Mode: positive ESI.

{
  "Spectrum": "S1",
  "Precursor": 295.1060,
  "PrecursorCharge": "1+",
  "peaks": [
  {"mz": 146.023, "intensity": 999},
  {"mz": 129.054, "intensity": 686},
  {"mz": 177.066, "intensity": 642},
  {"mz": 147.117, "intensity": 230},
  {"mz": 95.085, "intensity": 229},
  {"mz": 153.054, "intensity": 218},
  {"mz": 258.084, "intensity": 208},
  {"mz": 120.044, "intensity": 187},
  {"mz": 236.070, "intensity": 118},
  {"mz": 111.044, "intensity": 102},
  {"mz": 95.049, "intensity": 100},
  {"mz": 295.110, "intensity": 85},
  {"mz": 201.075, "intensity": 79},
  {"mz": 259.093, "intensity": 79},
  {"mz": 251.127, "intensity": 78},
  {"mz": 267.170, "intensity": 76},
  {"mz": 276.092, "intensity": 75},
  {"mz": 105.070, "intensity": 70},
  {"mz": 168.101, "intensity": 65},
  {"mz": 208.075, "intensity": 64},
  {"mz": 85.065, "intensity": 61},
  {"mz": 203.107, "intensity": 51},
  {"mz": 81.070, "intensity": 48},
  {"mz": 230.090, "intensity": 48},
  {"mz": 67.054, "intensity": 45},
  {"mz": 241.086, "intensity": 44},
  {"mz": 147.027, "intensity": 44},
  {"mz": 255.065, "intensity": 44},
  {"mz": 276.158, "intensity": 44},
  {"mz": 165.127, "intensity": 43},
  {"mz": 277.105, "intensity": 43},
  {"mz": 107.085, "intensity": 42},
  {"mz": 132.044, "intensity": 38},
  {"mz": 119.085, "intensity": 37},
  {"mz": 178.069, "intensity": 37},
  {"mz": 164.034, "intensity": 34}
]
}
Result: Tentatively cyclopenin, CN1C(=O)c2ccccc2N=C(O)C12OC2c1ccccc1 (C17H14N2O3, [M+H]+). Confidence 0.61. It comes off at 4.1 min.
Ranked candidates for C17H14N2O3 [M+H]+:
0.61 cyclopenin, CN1C(=O)c2ccccc2N=C(O)C12OC2c1ccccc1
0.39 none of these

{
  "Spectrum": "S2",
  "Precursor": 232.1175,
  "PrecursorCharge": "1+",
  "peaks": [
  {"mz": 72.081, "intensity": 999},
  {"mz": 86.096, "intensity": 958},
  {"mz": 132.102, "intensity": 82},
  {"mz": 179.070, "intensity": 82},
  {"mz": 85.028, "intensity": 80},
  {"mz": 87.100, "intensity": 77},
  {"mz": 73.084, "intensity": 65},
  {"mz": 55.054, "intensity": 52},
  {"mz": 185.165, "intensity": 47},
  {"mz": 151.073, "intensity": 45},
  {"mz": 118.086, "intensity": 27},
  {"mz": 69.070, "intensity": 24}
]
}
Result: C10H18NO5+; most likely C10H17NO5 as [M+H]+. No structure assigned. Confidence 0.83. It comes off at 0.8 min.

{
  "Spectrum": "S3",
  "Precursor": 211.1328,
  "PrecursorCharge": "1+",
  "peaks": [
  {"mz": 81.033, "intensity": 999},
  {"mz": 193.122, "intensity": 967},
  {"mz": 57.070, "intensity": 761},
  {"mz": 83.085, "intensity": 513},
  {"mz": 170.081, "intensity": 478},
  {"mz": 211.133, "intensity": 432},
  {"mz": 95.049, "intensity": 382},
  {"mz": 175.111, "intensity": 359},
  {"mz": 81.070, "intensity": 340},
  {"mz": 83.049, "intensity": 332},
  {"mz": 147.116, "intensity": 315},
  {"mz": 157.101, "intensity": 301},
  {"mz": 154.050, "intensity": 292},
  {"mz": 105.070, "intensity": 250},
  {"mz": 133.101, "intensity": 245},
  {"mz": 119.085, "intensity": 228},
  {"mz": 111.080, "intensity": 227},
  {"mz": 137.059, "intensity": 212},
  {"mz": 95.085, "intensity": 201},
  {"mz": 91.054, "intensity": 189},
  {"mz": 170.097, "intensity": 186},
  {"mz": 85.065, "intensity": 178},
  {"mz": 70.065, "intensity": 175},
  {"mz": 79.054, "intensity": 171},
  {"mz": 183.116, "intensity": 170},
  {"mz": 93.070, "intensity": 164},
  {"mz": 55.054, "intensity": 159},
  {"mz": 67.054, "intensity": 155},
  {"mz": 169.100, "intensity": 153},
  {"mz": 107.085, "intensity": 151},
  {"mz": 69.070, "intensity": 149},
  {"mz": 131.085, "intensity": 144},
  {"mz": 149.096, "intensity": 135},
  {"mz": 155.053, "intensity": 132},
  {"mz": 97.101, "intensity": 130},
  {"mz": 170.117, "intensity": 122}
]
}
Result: Mass differences fit H2O to 193.122, 2 H2O to 175.111, 3 H2O to 157.101, CH2O2 + H2O to 147.116. Small ions: 83.085 C6H11+, 81.033 C5H5O+, 57.070 C4H9+. It comes off at 5.5 min.

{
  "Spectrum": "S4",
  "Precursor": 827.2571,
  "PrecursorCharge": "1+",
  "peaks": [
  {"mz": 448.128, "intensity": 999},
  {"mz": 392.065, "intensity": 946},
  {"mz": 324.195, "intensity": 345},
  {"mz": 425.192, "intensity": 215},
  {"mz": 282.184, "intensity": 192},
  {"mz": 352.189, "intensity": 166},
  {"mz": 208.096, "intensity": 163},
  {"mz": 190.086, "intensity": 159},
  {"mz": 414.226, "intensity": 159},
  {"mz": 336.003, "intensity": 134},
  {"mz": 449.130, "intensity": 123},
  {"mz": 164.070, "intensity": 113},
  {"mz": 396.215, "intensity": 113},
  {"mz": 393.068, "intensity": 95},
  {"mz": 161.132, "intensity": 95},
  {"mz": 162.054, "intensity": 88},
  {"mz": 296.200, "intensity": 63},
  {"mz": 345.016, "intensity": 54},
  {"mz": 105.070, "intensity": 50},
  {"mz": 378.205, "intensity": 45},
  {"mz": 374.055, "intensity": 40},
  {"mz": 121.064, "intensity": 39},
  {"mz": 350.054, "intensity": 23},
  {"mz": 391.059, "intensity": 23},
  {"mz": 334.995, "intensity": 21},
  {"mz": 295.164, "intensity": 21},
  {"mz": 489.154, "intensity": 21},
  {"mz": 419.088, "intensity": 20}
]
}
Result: Small ions: 161.132 C12H17+, 105.070 C8H9+. It comes off at 5.2 min.

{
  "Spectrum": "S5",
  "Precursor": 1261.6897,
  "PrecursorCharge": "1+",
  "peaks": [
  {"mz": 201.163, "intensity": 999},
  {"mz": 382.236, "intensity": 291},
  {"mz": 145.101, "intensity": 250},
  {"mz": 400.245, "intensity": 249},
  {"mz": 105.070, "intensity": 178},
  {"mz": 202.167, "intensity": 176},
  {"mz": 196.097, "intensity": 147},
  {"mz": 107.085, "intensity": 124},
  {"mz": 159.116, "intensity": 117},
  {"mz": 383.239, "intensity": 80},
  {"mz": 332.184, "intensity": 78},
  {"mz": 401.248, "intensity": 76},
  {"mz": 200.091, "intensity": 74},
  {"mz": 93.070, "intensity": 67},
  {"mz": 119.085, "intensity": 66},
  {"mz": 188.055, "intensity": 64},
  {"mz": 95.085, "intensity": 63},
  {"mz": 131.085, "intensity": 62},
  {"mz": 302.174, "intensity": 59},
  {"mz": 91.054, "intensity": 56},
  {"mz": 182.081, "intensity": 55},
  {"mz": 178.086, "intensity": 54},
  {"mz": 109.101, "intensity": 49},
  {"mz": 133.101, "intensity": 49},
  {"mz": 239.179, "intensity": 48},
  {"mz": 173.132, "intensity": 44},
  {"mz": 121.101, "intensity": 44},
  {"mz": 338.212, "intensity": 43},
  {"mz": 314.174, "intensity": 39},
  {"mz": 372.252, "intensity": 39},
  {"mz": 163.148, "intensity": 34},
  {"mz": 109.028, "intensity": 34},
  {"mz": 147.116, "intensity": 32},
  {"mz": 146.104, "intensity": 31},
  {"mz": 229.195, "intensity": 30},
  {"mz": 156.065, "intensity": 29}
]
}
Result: Small ions: 145.101 C11H13+, 107.085 C8H11+, 105.070 C8H9+. It comes off at 8.6 min.

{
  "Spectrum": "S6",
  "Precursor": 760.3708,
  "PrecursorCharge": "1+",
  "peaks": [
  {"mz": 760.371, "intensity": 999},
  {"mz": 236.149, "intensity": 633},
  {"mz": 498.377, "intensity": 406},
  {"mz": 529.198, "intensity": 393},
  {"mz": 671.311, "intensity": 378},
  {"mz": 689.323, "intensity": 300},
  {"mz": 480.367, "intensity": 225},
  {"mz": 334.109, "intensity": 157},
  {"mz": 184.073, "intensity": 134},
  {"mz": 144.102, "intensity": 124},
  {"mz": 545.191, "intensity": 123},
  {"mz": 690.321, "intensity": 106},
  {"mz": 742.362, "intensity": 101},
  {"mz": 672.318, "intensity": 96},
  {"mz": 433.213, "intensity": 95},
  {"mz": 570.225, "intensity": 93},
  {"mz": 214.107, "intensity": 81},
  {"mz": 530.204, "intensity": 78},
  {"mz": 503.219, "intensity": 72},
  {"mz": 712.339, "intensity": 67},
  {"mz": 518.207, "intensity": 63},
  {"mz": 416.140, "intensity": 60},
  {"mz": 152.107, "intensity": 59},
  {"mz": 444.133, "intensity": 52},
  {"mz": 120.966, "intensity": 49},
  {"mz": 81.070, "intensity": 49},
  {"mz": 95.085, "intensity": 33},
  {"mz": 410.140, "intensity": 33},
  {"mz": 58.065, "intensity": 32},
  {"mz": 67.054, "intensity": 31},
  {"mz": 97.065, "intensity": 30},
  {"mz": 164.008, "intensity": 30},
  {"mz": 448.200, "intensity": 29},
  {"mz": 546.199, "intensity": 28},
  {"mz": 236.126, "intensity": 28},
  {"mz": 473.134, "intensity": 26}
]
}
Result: Mass differences fit H2O to 742.362. Small ions: 152.107 C9H14NO+, 144.102 C7H14NO2+, 81.070 C6H9+. It comes off at 12.0 min.

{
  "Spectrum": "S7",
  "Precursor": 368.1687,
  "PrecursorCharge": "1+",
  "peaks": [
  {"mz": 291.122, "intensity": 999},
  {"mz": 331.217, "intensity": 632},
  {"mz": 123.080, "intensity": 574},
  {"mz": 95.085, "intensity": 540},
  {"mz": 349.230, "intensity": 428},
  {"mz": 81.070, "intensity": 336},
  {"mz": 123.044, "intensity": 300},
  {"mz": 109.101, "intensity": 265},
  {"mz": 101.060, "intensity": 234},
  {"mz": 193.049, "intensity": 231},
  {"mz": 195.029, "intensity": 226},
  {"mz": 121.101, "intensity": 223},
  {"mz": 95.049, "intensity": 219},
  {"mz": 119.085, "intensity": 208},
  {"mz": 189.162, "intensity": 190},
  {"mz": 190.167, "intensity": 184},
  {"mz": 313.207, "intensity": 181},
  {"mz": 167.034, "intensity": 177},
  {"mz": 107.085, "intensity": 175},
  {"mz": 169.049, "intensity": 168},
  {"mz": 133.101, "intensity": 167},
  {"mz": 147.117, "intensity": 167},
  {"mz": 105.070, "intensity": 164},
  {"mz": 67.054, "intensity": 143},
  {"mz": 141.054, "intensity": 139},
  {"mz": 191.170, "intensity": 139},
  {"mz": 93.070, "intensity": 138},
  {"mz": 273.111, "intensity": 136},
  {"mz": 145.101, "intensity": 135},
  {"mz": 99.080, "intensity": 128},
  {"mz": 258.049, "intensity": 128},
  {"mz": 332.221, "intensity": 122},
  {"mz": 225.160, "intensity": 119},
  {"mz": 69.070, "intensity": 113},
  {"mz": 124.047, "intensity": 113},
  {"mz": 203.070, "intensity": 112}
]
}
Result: C18H26NO7+; most likely C18H22O7 as [M+NH4]+. No structure assigned. This scan alone may not settle the call. Confidence 0.90. It comes off at 4.5 min.
Ranked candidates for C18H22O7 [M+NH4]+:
0.12 CC(=O)OC1CCCC(C)OC(=O)Cc2cc(O)cc(O)c2C(=O)C1 (in silico)
0.05 Alterchromanone A, CC(=O)OC(C)CCCC1CC(=O)c2c(CC(=O)O)cc(O)cc2O1
0.83 none of these

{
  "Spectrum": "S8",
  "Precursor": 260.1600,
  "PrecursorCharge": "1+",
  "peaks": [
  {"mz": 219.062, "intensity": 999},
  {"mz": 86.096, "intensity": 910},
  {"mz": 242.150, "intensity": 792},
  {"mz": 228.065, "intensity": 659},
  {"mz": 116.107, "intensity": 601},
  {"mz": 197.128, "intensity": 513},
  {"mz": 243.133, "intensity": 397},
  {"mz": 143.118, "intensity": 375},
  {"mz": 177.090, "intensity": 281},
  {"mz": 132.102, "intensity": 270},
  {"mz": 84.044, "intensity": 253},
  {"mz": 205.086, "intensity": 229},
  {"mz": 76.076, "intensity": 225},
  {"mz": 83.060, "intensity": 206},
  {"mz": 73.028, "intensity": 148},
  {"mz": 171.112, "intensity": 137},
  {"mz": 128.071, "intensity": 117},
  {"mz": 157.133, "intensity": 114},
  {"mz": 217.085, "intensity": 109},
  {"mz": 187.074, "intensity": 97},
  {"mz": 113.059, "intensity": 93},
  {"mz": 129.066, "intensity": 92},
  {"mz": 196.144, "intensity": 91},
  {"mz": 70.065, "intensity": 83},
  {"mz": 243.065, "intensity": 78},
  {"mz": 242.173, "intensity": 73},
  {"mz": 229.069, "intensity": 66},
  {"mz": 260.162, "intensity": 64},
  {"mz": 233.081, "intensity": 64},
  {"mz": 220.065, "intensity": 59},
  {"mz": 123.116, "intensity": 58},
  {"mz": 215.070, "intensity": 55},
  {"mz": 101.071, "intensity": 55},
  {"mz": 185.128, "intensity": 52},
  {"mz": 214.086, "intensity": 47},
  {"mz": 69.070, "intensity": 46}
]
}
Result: C11H22N3O4+; most likely C11H21N3O4 as [M+H]+. No structure assigned. Class: Carboxylic acids and derivatives. Confidence 0.99. It comes off at 0.6 min.

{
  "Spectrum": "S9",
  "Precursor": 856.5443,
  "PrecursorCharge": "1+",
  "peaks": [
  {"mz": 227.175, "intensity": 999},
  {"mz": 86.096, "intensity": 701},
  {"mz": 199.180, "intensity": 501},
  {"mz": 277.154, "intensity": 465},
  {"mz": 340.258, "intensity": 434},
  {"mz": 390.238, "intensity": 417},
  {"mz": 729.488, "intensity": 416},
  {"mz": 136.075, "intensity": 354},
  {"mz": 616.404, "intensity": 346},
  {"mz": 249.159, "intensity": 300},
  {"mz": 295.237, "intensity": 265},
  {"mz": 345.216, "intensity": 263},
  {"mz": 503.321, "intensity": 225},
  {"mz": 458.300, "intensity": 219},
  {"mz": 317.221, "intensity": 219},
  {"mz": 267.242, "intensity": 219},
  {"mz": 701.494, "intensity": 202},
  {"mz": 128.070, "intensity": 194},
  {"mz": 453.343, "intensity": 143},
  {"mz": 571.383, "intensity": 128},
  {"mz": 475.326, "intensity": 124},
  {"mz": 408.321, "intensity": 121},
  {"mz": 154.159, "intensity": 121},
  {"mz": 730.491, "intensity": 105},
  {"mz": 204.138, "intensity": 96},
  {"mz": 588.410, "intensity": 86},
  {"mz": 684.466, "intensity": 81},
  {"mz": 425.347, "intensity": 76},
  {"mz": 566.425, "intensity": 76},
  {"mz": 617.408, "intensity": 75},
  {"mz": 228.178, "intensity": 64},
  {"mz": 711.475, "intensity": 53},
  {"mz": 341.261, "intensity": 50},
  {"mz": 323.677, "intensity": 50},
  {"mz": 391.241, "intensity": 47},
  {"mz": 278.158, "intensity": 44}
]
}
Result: Small ions: 136.075 C8H10NO+, 128.070 C6H10NO2+, 86.096 C5H12N+. It comes off at 5.9 min.

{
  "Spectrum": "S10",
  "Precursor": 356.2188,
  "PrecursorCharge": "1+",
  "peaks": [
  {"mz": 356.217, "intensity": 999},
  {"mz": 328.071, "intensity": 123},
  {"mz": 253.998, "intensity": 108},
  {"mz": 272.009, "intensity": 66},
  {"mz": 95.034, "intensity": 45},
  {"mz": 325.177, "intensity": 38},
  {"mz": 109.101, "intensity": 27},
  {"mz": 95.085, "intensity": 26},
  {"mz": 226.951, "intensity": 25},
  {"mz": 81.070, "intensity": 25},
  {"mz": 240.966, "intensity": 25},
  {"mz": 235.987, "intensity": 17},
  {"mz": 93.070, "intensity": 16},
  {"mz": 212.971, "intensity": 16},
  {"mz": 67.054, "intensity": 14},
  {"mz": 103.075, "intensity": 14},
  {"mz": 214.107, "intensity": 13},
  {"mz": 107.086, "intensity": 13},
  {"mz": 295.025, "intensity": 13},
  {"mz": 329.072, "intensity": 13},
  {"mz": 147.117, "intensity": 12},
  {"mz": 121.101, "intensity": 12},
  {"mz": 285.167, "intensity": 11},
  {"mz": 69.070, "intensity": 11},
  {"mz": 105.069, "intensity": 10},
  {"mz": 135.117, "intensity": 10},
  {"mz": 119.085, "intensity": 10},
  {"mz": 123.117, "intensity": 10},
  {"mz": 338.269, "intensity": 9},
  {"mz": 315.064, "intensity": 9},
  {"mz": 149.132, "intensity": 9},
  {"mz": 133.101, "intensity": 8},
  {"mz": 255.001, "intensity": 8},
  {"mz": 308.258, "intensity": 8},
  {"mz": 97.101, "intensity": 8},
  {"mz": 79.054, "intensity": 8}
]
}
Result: Ion formula C20H31NNaO3+; adduct and structure open. Another ion of the same compound would help confirm this. It comes off at 6.0 min.

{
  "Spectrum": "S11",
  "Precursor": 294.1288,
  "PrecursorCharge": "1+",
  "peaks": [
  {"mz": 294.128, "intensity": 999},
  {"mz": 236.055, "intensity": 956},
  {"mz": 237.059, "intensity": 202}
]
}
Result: Tentatively Quinolactacin A, CCC(C)C1N=C(O)c2c1n(C)c1ccccc1c2=O (C16H18N2O2, [M+Na]+). The selected precursor is its M+1 isotope peak. Confidence 0.56. It comes off at 3.5 min.

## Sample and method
Instrument: Q Exactive
Sample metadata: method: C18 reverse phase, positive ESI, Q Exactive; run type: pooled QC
Dataset: Chemical and Genetic Fungal Diversity
